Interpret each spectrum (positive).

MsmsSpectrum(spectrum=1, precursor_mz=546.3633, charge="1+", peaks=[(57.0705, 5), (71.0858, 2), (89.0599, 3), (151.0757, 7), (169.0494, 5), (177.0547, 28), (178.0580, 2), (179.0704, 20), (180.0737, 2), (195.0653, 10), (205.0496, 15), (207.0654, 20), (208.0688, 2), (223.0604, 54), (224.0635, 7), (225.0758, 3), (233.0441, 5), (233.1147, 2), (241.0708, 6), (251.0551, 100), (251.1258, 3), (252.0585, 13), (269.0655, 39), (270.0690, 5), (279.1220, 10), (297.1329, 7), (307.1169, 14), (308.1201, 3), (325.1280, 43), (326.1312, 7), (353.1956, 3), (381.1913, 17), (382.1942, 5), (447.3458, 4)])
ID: Ion C28H52NO9+, likely [M+NH4]+ of C28H48O9; structure open. tR 313 s.
Peak assignments: 57.0705 C4H9+ | 151.0757 C9H11O2+ | 169.0494 C8H9O4+ | 177.0547 C10H9O3+ | 179.0704 C10H11O3+ | 195.0653 C10H11O4+ | 205.0496 C11H9O4+ | 207.0654 C11H11O4+ | 223.0604 C11H11O5+ | 233.0441 C12H9O5+ | 241.0708 C11H13O6+ | 251.0551 C12H11O6+ | 269.0655 C12H13O7+ | 279.1220 C15H19O5+ | 297.1329 C15H21O6+

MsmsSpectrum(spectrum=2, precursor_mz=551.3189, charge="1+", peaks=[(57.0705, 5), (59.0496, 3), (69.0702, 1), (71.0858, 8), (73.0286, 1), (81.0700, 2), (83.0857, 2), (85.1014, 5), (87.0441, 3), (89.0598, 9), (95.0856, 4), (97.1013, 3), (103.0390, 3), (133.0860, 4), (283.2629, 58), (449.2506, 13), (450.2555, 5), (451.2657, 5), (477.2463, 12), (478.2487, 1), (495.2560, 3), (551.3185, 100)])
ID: Ion C28H48NaO9+, likely [M+Na]+ of C28H48O9; structure open. tR 313 s.
Peak assignments: 57.0705 C4H9+ | 59.0496 C3H7O+ | 71.0858 C5H11+ | 83.0857 C6H11+ | 85.1014 C6H13+ | 87.0441 C4H7O2+ | 89.0598 C4H9O2+ | 95.0856 C7H11+ | 97.1013 C7H13+ | 103.0390 C4H7O3+ | 133.0860 C6H13O3+ | 283.2629 C18H35O2+ | 449.2506 C23H38NaO7+ | 451.2657 C23H40NaO7+ | 477.2463 C24H38NaO8+ | 495.2560 C24H40NaO9+ | 551.3185 C28H48NaO9+ precursor

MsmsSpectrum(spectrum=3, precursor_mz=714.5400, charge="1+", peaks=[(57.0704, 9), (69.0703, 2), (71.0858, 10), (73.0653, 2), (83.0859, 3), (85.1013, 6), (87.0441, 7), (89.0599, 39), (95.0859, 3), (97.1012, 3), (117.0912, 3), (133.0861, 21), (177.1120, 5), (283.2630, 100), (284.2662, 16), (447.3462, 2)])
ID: Ion C36H76NO12+, likely [M+NH4]+ of C36H72O12; structure open. A better scan would help confirm this. tR 314 s.
Chance of each structure for C36H72O12 [M+NH4]+: CCCCCCCCCCCCCCCC(=O)OCCOCCOCCOCCOCCOCCOCCOCCOCCOCCO, p=52% | other, p=48%
Peak assignments: 57.0704 C4H9+ | 71.0858 C5H11+ | 85.1013 C6H13+ | 87.0441 C4H7O2+ | 89.0599 C4H9O2+ | 133.0861 C6H13O3+ | 177.1120 C8H17O4+ | 283.2630 C18H35O2+

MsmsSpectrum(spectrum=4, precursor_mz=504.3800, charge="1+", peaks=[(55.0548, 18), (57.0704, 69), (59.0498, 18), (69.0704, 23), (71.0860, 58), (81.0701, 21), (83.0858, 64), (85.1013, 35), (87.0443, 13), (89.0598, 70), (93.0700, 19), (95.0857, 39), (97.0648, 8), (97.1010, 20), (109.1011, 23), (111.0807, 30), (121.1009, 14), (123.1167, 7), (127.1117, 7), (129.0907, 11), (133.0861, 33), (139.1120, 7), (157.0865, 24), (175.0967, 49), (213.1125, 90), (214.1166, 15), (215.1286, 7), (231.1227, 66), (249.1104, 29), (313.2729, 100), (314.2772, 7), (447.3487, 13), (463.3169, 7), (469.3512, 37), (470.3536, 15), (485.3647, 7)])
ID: Fragments with one fitting formula: 157.0865 C8H13O3+, 123.1167 C9H15+, 121.1009 C9H13+, 109.1011 C8H13+, 97.1010 C7H13+, 95.0857 C7H11+, 93.0700 C7H9+, 89.0598 C4H9O2+, 87.0443 C4H7O2+, 85.1013 C6H13+, 83.0858 C6H11+, 81.0701 C6H9+, 71.0860 C5H11+, 69.0704 C5H9+, 59.0498 C3H7O+, 57.0704 C4H9+, 55.0548 C4H7+. Often a marker: 89.0598 (polyethylene glycol unit); isomers are possible. tR 314 s.

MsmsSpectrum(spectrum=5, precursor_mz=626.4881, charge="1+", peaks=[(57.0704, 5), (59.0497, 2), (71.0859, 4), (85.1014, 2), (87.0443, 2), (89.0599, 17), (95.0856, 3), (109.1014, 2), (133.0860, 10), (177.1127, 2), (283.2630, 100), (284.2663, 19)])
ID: Likely CCCCCCCCCCCCCCCC(=O)OCCOCCOCCOCCOCCOCCOCCOCCO or a close isomer (C32H64O10, [M+NH4]+). tR 315 s.
Chance of each structure for C32H64O10 [M+NH4]+: CCCCCCCCCCCCCCCC(=O)OCCOCCOCCOCCOCCOCCOCCOCCO, p=78% | other, p=22%
Peak assignments: 57.0704 C4H9+ | 71.0859 C5H11+ | 89.0599 C4H9O2+ | 133.0860 C6H13O3+ | 283.2630 C18H35O2+

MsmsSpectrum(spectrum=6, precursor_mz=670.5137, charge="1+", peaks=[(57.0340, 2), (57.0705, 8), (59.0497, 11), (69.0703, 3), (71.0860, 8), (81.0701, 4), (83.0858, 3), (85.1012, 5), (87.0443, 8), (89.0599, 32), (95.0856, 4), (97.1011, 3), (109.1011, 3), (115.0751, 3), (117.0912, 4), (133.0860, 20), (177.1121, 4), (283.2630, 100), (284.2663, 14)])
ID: Likely CCCCCCCCCCCCCCCC(=O)OCCOCCOCCOCCOCCOCCOCCOCCOCCO or a close isomer (C34H68O11, [M+NH4]+). tR 315 s.
Chance of each structure for C34H68O11 [M+NH4]+: CCCCCCCCCCCCCCCC(=O)OCCOCCOCCOCCOCCOCCOCCOCCOCCO, p=74% | other, p=26%
Peak assignments: 57.0705 C4H9+ | 59.0497 C3H7O+ | 71.0860 C5H11+ | 85.1012 C6H13+ | 87.0443 C4H7O2+ | 89.0599 C4H9O2+ | 117.0912 C6H13O2+ | 133.0860 C6H13O3+ | 283.2630 C18H35O2+

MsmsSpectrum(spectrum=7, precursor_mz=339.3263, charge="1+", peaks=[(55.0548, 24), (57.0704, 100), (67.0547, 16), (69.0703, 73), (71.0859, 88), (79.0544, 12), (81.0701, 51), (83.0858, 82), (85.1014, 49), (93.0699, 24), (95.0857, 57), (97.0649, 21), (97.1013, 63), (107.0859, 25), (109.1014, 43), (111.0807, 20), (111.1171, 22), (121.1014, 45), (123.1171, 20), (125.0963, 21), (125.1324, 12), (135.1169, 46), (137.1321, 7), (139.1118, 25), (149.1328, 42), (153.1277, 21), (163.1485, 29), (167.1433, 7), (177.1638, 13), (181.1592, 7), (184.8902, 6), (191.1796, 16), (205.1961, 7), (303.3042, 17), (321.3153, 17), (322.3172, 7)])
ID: Tentatively 8-hydroxydocosanoic acid, CCCCCCCCCCCCCCC(O)CCCCCCC(=O)O or a related isomer (C22H44O3, [M+H-H2O]+). tR 315 s.
Peak assignments: 55.0548 C4H7+ | 57.0704 C4H9+ | 67.0547 C5H7+ | 69.0703 C5H9+ | 71.0859 C5H11+ | 79.0544 C6H7+ | 81.0701 C6H9+ | 83.0858 C6H11+ | 85.1014 C6H13+ | 93.0699 C7H9+ | 95.0857 C7H11+ | 97.0649 C6H9O+ | 97.1013 C7H13+ | 107.0859 C8H11+ | 109.1014 C8H13+ | 111.0807 C7H11O+ | 111.1171 C8H15+ | 121.1014 C9H13+ | 123.1171 C9H15+ | 125.0963 C8H13O+ | 125.1324 C9H17+ | 135.1169 C10H15+ | 137.1321 C10H17+ | 139.1118 C9H15O+ | 149.1328 C11H17+ | 153.1277 C10H17O+ | 163.1485 C12H19+ | 167.1433 C11H19O+ | 177.1638 C13H21+ | 181.1592 C12H21O+ | 303.3042 C22H39+ | 321.3153 C22H41O+

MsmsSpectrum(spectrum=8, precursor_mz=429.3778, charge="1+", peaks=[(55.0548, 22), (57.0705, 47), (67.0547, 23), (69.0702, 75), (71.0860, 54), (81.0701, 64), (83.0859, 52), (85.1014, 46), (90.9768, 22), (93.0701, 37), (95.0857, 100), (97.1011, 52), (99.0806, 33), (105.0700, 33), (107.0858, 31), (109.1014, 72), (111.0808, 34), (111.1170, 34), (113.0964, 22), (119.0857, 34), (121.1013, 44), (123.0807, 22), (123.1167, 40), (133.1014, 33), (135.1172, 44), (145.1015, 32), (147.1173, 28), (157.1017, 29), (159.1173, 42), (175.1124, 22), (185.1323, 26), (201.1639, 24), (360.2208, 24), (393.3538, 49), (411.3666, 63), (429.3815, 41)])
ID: Tentative formulas, best first: C26H53O2S+ (100% of fragment height). Losses from the precursor: H2O to 411.3666. Fragments with one fitting formula: 159.1173 C12H15+, 157.1017 C12H13+, 147.1173 C11H15+, 145.1015 C11H13+, 135.1172 C10H15+, 133.1014 C10H13+, 123.1167 C9H15+, 121.1013 C9H13+, 119.0857 C9H11+, 113.0964 C7H13O+, 111.1170 C8H15+, 109.1014 C8H13+, 107.0858 C8H11+, 105.0700 C8H9+, 97.1011 C7H13+, 95.0857 C7H11+, 93.0701 C7H9+, 85.1014 C6H13+, 83.0859 C6H11+, 81.0701 C6H9+, 71.0860 C5H11+, 69.0702 C5H9+, 67.0547 C5H7+, 57.0705 C4H9+, 55.0548 C4H7+. tR 315 s.

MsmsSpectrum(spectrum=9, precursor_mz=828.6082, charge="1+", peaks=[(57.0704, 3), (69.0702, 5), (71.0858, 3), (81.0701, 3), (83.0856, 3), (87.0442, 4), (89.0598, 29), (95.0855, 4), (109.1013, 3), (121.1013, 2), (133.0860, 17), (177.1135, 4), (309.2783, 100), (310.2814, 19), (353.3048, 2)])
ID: Tentatively CCCCCCCCC=CCCCCCCCC(=O)OCCOCCOCCOCCOCCOCCOCCOCCOCCOCCOCCOCCO or a related isomer (C42H82O14, [M+NH4]+). tR 315 s.
Chance of each structure for C42H82O14 [M+NH4]+: CCCCCCCCC=CCCCCCCCC(=O)OCCOCCOCCOCCOCCOCCOCCOCCOCCOCCOCCOCCO, p=69% | other, p=31%
Peak assignments: 69.0702 C5H9+ | 87.0442 C4H7O2+ | 89.0598 C4H9O2+ | 95.0855 C7H11+ | 133.0860 C6H13O3+ | 309.2783 C20H37O2+

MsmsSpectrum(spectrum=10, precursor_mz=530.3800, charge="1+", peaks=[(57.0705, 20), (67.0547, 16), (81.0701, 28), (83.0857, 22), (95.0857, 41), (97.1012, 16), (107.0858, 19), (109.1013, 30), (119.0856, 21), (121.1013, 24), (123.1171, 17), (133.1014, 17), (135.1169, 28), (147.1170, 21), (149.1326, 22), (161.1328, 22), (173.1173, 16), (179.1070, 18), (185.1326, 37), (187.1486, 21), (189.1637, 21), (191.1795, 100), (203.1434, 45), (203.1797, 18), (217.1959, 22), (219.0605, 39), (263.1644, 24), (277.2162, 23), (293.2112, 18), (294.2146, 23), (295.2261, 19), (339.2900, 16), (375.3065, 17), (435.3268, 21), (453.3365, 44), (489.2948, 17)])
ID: Tentative composition C32H52NO5+. A better scan would help confirm this. tR 316 s.
Peak assignments: 57.0705 C4H9+ | 67.0547 C5H7+ | 81.0701 C6H9+ | 83.0857 C6H11+ | 95.0857 C7H11+ | 97.1012 C7H13+ | 107.0858 C8H11+ | 109.1013 C8H13+ | 119.0856 C9H11+ | 121.1013 C9H13+ | 123.1171 C9H15+ | 133.1014 C10H13+ | 135.1169 C10H15+ | 147.1170 C11H15+ | 149.1326 C11H17+ | 161.1328 C12H17+ | 173.1173 C9H17O3+ | 179.1070 C11H15O2+ | 185.1326 C14H17+ | 187.1486 C14H19+ | 189.1637 C14H21+ | 191.1795 C14H23+ | 203.1434 C14H19O+ | 203.1797 C15H23+ | 217.1959 C16H25+ | 263.1644 C16H23O3+ | 277.2162 C18H29O2+ | 293.2112 C18H29O3+ | 295.2261 C18H31O3+ | 339.2900 C21H39O3+ | 435.3268 C30H43O2+ | 453.3365 C30H45O3+

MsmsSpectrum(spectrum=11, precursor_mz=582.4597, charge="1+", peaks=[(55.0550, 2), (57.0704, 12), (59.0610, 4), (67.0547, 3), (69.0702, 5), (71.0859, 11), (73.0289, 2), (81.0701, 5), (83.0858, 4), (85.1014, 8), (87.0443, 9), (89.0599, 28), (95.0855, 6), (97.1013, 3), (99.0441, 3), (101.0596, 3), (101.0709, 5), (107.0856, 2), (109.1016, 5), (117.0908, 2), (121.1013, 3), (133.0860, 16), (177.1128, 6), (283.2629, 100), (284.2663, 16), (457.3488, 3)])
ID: Likely CCCCCCCCCCCCCCCC(=O)OCCOCCOCCOCCOCCOCCOCCO or a close isomer (C30H60O9, [M+NH4]+). tR 317 s.
Chance of each structure for C30H60O9 [M+NH4]+: CCCCCCCCCCCCCCCC(=O)OCCOCCOCCOCCOCCOCCOCCO, p=70% | other, p=30%
Peak assignments: 57.0704 C4H9+ | 69.0702 C5H9+ | 71.0859 C5H11+ | 81.0701 C6H9+ | 85.1014 C6H13+ | 87.0443 C4H7O2+ | 89.0599 C4H9O2+ | 95.0855 C7H11+ | 109.1016 C8H13+ | 133.0860 C6H13O3+ | 177.1128 C8H17O4+ | 283.2629 C18H35O2+

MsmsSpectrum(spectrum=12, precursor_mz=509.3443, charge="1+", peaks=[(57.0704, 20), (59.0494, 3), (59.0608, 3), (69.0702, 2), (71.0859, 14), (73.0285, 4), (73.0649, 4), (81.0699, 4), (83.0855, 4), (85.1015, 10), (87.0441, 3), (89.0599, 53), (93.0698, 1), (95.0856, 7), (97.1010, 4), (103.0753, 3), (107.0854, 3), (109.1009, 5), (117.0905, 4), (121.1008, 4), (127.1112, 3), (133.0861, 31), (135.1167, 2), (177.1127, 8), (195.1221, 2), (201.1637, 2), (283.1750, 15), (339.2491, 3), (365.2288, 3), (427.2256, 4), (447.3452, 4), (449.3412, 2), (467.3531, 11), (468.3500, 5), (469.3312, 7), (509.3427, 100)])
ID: Tentative composition C27H50NaO7+. tR 317 s.
Peak assignments: 57.0704 C4H9+ | 59.0494 C3H7O+ | 71.0859 C5H11+ | 73.0285 C3H5O2+ | 73.0649 C4H9O+ | 81.0699 C6H9+ | 83.0855 C6H11+ | 85.1015 C6H13+ | 87.0441 C4H7O2+ | 95.0856 C7H11+ | 97.1010 C7H13+ | 103.0753 C5H11O2+ | 107.0854 C8H11+ | 109.1009 C8H13+ | 117.0905 C6H13O2+ | 121.1008 C9H13+ | 127.1112 C8H15O+ | 283.1750 C12H27O7+ | 339.2491 C18H36NaO4+ | 365.2288 C19H34NaO5+ | 447.3452 C26H48NaO4+ | 509.3427 C27H50NaO7+ precursor

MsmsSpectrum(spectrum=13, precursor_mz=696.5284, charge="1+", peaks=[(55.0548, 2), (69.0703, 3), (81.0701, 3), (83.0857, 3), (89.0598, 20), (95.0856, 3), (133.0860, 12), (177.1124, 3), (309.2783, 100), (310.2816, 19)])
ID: Tentatively CCCCCCCCC=CCCCCCCCC(=O)OCCOCCOCCOCCOCCOCCOCCOCCOCCO or a related isomer (C36H70O11, [M+NH4]+). tR 318 s.
Chance of each structure for C36H70O11 [M+NH4]+: CCCCCCCCC=CCCCCCCCC(=O)OCCOCCOCCOCCOCCOCCOCCOCCOCCO, p=65% | other, p=35%
Peak assignments: 89.0598 C4H9O2+ | 133.0860 C6H13O3+ | 309.2783 C20H37O2+

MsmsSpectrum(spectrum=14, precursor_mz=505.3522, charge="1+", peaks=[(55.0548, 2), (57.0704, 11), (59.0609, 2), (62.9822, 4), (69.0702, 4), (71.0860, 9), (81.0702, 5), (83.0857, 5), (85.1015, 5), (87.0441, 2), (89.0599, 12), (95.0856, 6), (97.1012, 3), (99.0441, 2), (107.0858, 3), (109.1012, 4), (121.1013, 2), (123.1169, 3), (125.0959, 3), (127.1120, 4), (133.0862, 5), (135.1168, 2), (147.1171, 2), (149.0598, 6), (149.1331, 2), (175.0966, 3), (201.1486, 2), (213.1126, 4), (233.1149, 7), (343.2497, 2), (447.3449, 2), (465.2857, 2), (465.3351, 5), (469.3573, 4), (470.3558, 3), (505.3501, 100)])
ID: Tentative composition C30H49O6+. A better scan would help confirm this. tR 318 s.
Peak assignments: 55.0548 C4H7+ | 57.0704 C4H9+ | 69.0702 C5H9+ | 71.0860 C5H11+ | 81.0702 C6H9+ | 83.0857 C6H11+ | 85.1015 C6H13+ | 87.0441 C4H7O2+ | 95.0856 C7H11+ | 97.1012 C7H13+ | 99.0441 C5H7O2+ | 107.0858 C8H11+ | 109.1012 C8H13+ | 121.1013 C9H13+ | 123.1169 C9H15+ | 125.0959 C8H13O+ | 127.1120 C8H15O+ | 135.1168 C10H15+ | 147.1171 C11H15+ | 149.0598 C9H9O2+ | 149.1331 C11H17+ | 175.0966 C8H15O4+ | 201.1486 C11H21O3+ | 213.1126 C11H17O4+ | 343.2497 C19H35O5+ | 447.3449 C28H47O4+ | 505.3501 C30H49O6+ precursor

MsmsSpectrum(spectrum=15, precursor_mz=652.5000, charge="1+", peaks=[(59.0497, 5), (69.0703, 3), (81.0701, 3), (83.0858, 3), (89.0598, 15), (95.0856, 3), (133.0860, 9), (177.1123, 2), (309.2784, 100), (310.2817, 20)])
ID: Tentatively CCCCCCCCC=CCCCCCCCC(=O)OCCOCCOCCOCCOCCOCCOCCOCCO or a related isomer (C34H66O10, [M+NH4]+). tR 318 s.
Chance of each structure for C34H66O10 [M+NH4]+: CCCCCCCCC=CCCCCCCCC(=O)OCCOCCOCCOCCOCCOCCOCCOCCO, p=59% | other, p=41%
Peak assignments: 59.0497 C3H7O+ | 309.2784 C20H37O2+

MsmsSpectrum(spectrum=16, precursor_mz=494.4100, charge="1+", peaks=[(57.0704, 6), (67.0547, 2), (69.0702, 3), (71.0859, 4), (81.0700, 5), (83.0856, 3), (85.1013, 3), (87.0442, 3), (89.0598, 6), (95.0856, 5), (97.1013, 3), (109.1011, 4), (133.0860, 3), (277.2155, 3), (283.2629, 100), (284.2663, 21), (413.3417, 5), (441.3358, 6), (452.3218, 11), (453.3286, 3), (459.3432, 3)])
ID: Fragments with one fitting formula: 95.0856 C7H11+, 89.0598 C4H9O2+, 81.0700 C6H9+, 57.0704 C4H9+. tR 318 s.

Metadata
Sample origin: Homo sapiens
Instrument: Q Exactive
Method: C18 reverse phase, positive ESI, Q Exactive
Extract: ethanol-water (9:1)
Material: oral cavity swab
Time: day 6
